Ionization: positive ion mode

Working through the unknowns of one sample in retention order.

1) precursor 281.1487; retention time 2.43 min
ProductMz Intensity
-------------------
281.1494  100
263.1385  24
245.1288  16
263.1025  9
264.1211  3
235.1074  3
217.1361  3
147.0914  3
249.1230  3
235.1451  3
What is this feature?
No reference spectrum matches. Formula: undetermined. Small ions: 147.0914 C9H11N2+.

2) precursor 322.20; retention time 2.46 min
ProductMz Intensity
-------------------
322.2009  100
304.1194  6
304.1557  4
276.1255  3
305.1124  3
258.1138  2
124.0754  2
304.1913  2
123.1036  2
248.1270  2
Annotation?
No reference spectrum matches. Formula: undetermined. Small ions: 124.0754 C7H10NO+.

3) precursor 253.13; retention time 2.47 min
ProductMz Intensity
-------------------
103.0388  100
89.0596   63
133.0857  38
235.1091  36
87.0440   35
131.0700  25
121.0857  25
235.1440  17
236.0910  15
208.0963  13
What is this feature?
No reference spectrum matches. Formula: undetermined. Small ions: 103.0388 C4H7O3+, 89.0596 C4H9O2+, 87.0440 C4H7O2+.

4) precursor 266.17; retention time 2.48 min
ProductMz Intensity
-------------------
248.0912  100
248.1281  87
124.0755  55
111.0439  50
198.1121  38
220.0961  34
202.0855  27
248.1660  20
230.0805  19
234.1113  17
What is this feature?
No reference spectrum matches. Formula: undetermined.

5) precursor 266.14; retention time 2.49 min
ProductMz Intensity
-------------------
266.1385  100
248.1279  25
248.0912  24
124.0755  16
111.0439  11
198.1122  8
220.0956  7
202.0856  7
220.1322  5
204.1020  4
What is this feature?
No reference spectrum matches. Formula: undetermined. Small ions: 124.0755 C7H10NO+, 111.0439 C6H7O2+.

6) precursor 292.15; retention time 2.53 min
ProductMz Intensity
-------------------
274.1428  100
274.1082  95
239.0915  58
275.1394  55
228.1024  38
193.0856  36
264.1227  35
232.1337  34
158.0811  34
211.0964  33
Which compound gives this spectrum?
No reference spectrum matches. Formula: undetermined. Small ions: 158.0811 C7H12NO3+.

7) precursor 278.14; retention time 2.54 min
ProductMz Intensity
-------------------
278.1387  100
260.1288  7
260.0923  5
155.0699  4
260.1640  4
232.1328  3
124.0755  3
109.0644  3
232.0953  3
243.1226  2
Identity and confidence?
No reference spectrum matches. Formula: undetermined. Small ions: 155.0699 C8H11O3+, 124.0755 C7H10NO+, 109.0644 C7H9O+.

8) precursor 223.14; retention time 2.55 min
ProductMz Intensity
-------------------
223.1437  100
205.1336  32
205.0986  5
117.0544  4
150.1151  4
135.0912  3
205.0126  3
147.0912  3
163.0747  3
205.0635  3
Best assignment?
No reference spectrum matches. Formula: undetermined.
